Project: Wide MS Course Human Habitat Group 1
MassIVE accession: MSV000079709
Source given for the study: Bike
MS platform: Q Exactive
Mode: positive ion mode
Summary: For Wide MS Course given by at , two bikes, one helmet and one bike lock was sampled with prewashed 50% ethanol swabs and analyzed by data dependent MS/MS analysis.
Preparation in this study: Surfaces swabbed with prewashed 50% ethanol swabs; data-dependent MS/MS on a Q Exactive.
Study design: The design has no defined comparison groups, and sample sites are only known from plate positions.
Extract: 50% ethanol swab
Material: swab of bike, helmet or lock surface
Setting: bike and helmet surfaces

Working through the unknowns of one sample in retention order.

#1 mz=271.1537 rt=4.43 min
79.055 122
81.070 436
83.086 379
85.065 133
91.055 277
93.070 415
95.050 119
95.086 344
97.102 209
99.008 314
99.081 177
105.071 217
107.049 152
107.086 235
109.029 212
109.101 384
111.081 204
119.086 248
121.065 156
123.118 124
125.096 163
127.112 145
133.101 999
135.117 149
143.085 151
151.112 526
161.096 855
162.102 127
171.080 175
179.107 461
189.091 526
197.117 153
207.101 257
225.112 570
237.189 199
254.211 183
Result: Tentatively the lipid FA 12:3;O3 ethyl ester (C14H22O5, [M+H]+). (p = 0.51).
Peak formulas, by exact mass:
79.055 C6H7+ loss of C8H16O5
81.070 C6H9+ loss of C8H14O5
83.086 C6H11+ loss of C8H12O5
85.065 C5H9O+ loss of C9H14O4
91.055 C7H7+ loss of C7H16O5
93.070 C7H9+ loss of C7H14O5
95.050 C6H7O+ loss of C8H16O4
95.086 C7H11+ loss of C7H12O5
97.102 C7H13+ loss of C7H10O5
99.008 C4H3O3+ loss of C10H20O2
99.081 C6H11O+ loss of C8H12O4
107.049 C7H7O+ loss of C7H16O4
107.086 C8H11+ loss of C6H12O5
109.029 C6H5O2+ loss of C8H18O3
109.101 C8H13+ loss of C6H10O5
111.081 C7H11O+ loss of C7H12O4
119.086 C9H11+ loss of C5H12O5
121.065 C8H9O+ loss of C6H14O4
127.112 C8H15O+ loss of C6H8O4
133.101 C10H13+ loss of C4H10O5
135.117 C10H15+ loss of C4H8O5
143.085 C11H11+ loss of C3H12O5
151.112 C10H15O+ loss of C4H8O4
161.096 C11H13O+ loss of C3H10O4
171.080 C12H11O+ loss of C2H12O4
179.107 C11H15O2+ loss of C3H8O3
189.091 C12H13O2+ loss of C2H10O3
197.117 C11H17O3+ loss of C3H6O2
207.101 C12H15O3+ loss of C2H8O2
225.112 C12H17O4+ loss of C2H6O

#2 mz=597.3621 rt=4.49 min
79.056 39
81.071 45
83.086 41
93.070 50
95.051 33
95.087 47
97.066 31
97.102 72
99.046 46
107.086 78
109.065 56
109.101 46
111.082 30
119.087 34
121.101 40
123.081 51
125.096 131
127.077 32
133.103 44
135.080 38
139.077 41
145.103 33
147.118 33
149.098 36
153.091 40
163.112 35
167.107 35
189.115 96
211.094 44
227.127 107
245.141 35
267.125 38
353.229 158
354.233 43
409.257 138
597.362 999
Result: Fragments with one fitting formula: 121.101 C9H13+, 109.101 C8H13+, 109.065 C7H9O+, 107.086 C8H11+, 97.102 C7H13+, 93.070 C7H9+, 83.086 C6H11+, 81.071 C6H9+. Formula: undetermined. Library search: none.

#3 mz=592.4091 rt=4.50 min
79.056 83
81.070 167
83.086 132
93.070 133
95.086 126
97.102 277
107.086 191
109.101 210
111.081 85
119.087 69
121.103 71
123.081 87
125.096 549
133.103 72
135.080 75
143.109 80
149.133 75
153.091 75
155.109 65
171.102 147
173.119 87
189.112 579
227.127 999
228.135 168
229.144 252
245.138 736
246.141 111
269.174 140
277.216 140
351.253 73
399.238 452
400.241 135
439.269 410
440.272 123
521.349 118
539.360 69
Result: Fragments with one fitting formula: 149.133 C11H17+, 111.081 C7H11O+, 109.101 C8H13+, 107.086 C8H11+, 97.102 C7H13+, 95.086 C7H11+, 93.070 C7H9+, 83.086 C6H11+, 81.070 C6H9+. Formula: undetermined. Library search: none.

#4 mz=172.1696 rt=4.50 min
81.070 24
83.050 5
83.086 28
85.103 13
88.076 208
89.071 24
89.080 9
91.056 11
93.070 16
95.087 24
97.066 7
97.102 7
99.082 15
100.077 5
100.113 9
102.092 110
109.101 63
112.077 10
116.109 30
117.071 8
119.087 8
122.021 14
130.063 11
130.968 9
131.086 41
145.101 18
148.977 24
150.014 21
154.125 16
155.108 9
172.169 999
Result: Ion formula probably C10H22NO+. This spectrum alone may not be enough to confirm it. (p = 0.71).
Possible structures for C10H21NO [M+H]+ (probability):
Decanamide, CCCCCCCCCC(N)=O, p=13%
not listed, p=87%
Peak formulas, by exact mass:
81.070 C6H9+ loss of C4H13NO
83.086 C6H11+ loss of C4H11NO
88.076 C4H10NO+ loss of C6H12
93.070 C7H9+ loss of C3H13NO
102.092 C5H12NO+ loss of C5H10
109.101 C8H13+ loss of C2H9NO
172.169 C10H22NO+ precursor

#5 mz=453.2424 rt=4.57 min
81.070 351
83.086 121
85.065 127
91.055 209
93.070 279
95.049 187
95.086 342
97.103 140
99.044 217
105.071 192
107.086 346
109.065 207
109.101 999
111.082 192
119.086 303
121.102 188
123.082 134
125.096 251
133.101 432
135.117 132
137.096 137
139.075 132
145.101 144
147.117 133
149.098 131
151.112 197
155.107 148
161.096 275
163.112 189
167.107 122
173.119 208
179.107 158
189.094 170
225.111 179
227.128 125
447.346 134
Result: Fragments with one fitting formula: 167.107 C10H15O2+, 163.112 C11H15O+, 155.107 C9H15O2+, 147.117 C11H15+, 145.101 C11H13+, 137.096 C9H13O+, 135.117 C10H15+, 133.101 C10H13+, 121.102 C9H13+, 119.086 C9H11+, 109.101 C8H13+, 109.065 C7H9O+, 107.086 C8H11+, 99.044 C5H7O2+, 95.086 C7H11+, 95.049 C6H7O+, 93.070 C7H9+, 91.055 C7H7+, 85.065 C5H9O+, 83.086 C6H11+, 81.070 C6H9+. Formula: undetermined. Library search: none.

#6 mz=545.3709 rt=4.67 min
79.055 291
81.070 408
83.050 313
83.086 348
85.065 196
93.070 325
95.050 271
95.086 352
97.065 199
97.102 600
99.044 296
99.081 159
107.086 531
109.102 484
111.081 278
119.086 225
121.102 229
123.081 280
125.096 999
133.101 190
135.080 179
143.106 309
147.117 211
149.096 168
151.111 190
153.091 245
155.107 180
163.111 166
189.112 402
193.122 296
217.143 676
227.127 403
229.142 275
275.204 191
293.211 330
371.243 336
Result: Fragments with one fitting formula: 155.107 C9H15O2+, 149.096 C10H13O+, 147.117 C11H15+, 133.101 C10H13+, 121.102 C9H13+, 119.086 C9H11+, 111.081 C7H11O+, 109.102 C8H13+, 107.086 C8H11+, 99.081 C6H11O+, 99.044 C5H7O2+, 97.102 C7H13+, 97.065 C6H9O+, 95.086 C7H11+, 95.050 C6H7O+, 93.070 C7H9+, 85.065 C5H9O+, 83.086 C6H11+, 83.050 C5H7O+, 81.070 C6H9+, 79.055 C6H7+. Formula: undetermined. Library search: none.

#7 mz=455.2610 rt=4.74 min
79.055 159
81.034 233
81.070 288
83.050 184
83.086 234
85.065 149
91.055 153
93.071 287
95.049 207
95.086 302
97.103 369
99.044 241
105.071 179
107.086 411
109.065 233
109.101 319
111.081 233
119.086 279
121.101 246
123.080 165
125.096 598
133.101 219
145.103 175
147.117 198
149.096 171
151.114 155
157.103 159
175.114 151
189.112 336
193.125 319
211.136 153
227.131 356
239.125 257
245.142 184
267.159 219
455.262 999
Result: Fragments with one fitting formula: 149.096 C10H13O+, 147.117 C11H15+, 133.101 C10H13+, 121.101 C9H13+, 119.086 C9H11+, 111.081 C7H11O+, 109.101 C8H13+, 109.065 C7H9O+, 107.086 C8H11+, 99.044 C5H7O2+, 95.086 C7H11+, 95.049 C6H7O+, 91.055 C7H7+, 85.065 C5H9O+, 83.086 C6H11+, 83.050 C5H7O+, 81.070 C6H9+, 81.034 C5H5O+, 79.055 C6H7+. Formula: undetermined. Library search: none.

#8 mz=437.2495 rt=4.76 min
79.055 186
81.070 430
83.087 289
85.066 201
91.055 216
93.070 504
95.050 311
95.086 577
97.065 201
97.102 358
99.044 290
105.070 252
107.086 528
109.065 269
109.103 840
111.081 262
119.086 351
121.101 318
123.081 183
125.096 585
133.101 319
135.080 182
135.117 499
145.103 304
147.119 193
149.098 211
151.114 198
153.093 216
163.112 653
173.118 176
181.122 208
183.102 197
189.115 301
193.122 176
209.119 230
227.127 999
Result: Fragments with one fitting formula: 173.118 C9H17O3+, 135.117 C10H15+, 133.101 C10H13+, 121.101 C9H13+, 119.086 C9H11+, 111.081 C7H11O+, 109.065 C7H9O+, 107.086 C8H11+, 105.070 C8H9+, 99.044 C5H7O2+, 97.102 C7H13+, 97.065 C6H9O+, 95.086 C7H11+, 95.050 C6H7O+, 93.070 C7H9+, 91.055 C7H7+, 81.070 C6H9+, 79.055 C6H7+. Formula: undetermined. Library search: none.

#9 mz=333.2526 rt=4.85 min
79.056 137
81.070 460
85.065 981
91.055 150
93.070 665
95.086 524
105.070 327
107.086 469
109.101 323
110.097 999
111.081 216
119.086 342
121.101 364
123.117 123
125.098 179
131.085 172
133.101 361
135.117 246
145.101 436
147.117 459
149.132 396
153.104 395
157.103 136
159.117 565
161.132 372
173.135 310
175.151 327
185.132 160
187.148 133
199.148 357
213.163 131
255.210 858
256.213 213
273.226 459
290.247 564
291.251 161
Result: Mass differences fit HNCO to 290.247. Fragments with one fitting formula: 161.132 C12H17+, 159.117 C12H15+, 149.132 C11H17+, 147.117 C11H15+, 145.101 C11H13+, 135.117 C10H15+, 133.101 C10H13+, 131.085 C10H11+, 123.117 C9H15+, 121.101 C9H13+, 119.086 C9H11+, 111.081 C7H11O+, 110.097 C7H12N+, 109.101 C8H13+, 107.086 C8H11+, 105.070 C8H9+, 95.086 C7H11+, 93.070 C7H9+, 91.055 C7H7+, 85.065 C5H9O+, 81.070 C6H9+. Tentative formulas, best first: C20H33N2O2+ (87% of fragment height). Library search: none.

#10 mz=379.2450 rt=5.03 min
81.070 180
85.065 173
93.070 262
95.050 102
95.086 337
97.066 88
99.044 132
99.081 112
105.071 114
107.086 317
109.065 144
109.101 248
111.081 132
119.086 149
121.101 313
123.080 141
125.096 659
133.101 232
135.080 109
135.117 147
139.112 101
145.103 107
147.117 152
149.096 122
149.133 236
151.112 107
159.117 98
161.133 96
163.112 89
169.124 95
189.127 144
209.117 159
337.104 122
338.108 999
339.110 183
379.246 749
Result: Fragments with one fitting formula: 161.133 C12H17+, 159.117 C12H15+, 149.133 C11H17+, 149.096 C10H13O+, 147.117 C11H15+, 135.117 C10H15+, 133.101 C10H13+, 121.101 C9H13+, 119.086 C9H11+, 111.081 C7H11O+, 109.101 C8H13+, 109.065 C7H9O+, 107.086 C8H11+, 99.081 C6H11O+, 99.044 C5H7O2+, 95.086 C7H11+, 93.070 C7H9+, 85.065 C5H9O+, 81.070 C6H9+. Formula: undetermined. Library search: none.

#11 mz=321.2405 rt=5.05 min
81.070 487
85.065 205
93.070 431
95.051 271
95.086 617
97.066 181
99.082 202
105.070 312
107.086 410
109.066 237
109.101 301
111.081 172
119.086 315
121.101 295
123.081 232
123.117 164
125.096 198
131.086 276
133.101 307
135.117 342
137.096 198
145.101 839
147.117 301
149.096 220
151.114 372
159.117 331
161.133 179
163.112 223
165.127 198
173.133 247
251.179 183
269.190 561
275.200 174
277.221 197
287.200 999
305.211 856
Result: Likely formula C18H34O3 ([M+Na]+, ion C18H34NaO3+). Another ion of the same compound would help confirm this. (p = 0.73).
Peak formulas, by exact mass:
81.070 C6H9+
85.065 C5H9O+
93.070 C7H9+
95.086 C7H11+
105.070 C8H9+
107.086 C8H11+
109.101 C8H13+
111.081 C7H11O+
119.086 C9H11+
121.101 C9H13+
123.117 C9H15+ loss of C9H19NaO3
131.086 C10H11+ loss of C8H23NaO3
133.101 C10H13+ loss of C8H21NaO3
135.117 C10H15+ loss of C8H19NaO3
137.096 C9H13O+ loss of C9H21NaO2
145.101 C11H13+ loss of C7H21NaO3
147.117 C11H15+ loss of C7H19NaO3
149.096 C10H13O+ loss of C8H21NaO2
159.117 C12H15+ loss of C6H19NaO3
161.133 C12H17+ loss of C6H17NaO3
163.112 C11H15O+ loss of C7H19NaO2
165.127 C11H17O+ loss of C7H17NaO2
173.133 C13H17+ loss of C5H17NaO3

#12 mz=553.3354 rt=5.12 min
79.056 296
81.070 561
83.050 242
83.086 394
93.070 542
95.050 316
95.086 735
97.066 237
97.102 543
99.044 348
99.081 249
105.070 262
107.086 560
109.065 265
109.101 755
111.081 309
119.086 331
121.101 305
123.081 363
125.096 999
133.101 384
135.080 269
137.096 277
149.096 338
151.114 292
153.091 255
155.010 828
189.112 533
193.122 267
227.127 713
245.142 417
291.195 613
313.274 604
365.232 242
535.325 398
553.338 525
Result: Ion formula probably C30H49O9+. (p = 0.65).
Peak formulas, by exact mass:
81.070 C6H9+
83.050 C5H7O+
83.086 C6H11+
93.070 C7H9+
95.050 C6H7O+
95.086 C7H11+
97.102 C7H13+
99.044 C5H7O2+
99.081 C6H11O+
105.070 C8H9+
107.086 C8H11+
109.065 C7H9O+
109.101 C8H13+
111.081 C7H11O+
119.086 C9H11+
121.101 C9H13+
133.101 C10H13+
137.096 C9H13O+
149.096 C10H13O+
153.091 C9H13O2+
189.112 C9H17O4+
193.122 C12H17O2+
227.127 C12H19O4+
291.195 C18H27O3+
313.274 C19H37O3+
365.232 C21H33O5+ loss of C9H16O4
535.325 C30H47O8+ loss of H2O
553.338 C30H49O9+ precursor

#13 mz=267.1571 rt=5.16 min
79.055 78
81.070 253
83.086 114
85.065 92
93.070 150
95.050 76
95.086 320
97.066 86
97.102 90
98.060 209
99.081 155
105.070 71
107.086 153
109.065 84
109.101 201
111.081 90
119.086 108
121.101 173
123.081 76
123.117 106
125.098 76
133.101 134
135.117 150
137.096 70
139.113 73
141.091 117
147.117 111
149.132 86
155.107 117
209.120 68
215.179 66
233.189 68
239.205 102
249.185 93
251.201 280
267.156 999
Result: [M+Na]+ of C13H24O4, probably Diethyl azelate, CCOC(=O)CCCCCCCC(=O)OCC. Class: Fatty Acyls. Another ion of the same compound would help confirm this. (p = 0.75).
Peak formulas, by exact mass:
79.055 C6H7+ loss of C7H17NaO4
81.070 C6H9+ loss of C7H15NaO4
83.086 C6H11+ loss of C7H13NaO4
85.065 C5H9O+ loss of C8H15NaO3
93.070 C7H9+ loss of C6H15NaO4
95.050 C6H7O+ loss of C7H17NaO3
95.086 C7H11+ loss of C6H13NaO4
97.102 C7H13+ loss of C6H11NaO4
99.081 C6H11O+ loss of C7H13NaO3
105.070 C8H9+ loss of C5H15NaO4
107.086 C8H11+ loss of C5H13NaO4
109.065 C7H9O+ loss of C6H15NaO3
109.101 C8H13+ loss of C5H11NaO4
111.081 C7H11O+ loss of C6H13NaO3
119.086 C9H11+ loss of C4H13NaO4
121.101 C9H13+ loss of C4H11NaO4
123.117 C9H15+ loss of C4H9NaO4
133.101 C10H13+ loss of C3H11NaO4
135.117 C10H15+ loss of C3H9NaO4
137.096 C9H13O+ loss of C4H11NaO3
141.091 C8H13O2+ loss of C5H11NaO2
147.117 C11H15+ loss of C2H9NaO4
149.132 C11H17+ loss of C2H7NaO4
155.107 C9H15O2+ loss of C4H9NaO2
267.156 C13H24NaO4+ precursor

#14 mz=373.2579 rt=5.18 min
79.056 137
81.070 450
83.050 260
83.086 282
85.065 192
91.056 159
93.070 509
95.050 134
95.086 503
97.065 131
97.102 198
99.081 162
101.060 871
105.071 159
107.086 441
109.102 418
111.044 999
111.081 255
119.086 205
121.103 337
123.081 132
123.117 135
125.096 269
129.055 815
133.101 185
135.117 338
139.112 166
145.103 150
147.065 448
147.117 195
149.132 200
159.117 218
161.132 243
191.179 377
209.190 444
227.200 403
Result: Likely formula C20H36O6 ([M+H]+, ion C20H37O6+). (p = 0.81).
Peak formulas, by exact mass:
81.070 C6H9+
83.050 C5H7O+
83.086 C6H11+
85.065 C5H9O+
93.070 C7H9+
95.050 C6H7O+
95.086 C7H11+
97.065 C6H9O+
97.102 C7H13+
99.081 C6H11O+
101.060 C5H9O2+
107.086 C8H11+
109.102 C8H13+
111.044 C6H7O2+
111.081 C7H11O+
119.086 C9H11+
123.117 C9H15+
129.055 C6H9O3+
133.101 C10H13+
135.117 C10H15+
139.112 C9H15O+
147.065 C6H11O4+
147.117 C11H15+
149.132 C11H17+
159.117 C12H15+
161.132 C12H17+
191.179 C14H23+ loss of C6H14O6
209.190 C14H25O+ loss of C6H12O5
227.200 C14H27O2+ loss of C6H10O4

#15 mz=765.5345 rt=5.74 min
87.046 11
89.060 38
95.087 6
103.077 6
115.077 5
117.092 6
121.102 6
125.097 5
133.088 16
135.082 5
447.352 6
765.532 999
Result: The ion is C38H78NaO13+. Another ion of the same compound would help confirm this.

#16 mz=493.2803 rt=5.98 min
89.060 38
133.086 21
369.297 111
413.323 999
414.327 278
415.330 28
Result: Likely CCCCCCCCCCCCCCOCCOCCOCCOCCOS(=O)(=O)O or a close isomer (C22H46O8S, [M+Na]+). Class: Organic sulfuric acids and derivatives. (p = 0.74).
Possible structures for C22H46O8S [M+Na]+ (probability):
CCCCCCCCCCCCCCOCCOCCOCCOCCOS(=O)(=O)O, p=74%
not listed, p=26%
Peak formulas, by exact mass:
369.297 C20H42NaO4+ loss of C2H4O4S
413.323 C22H46NaO5+ loss of SO3
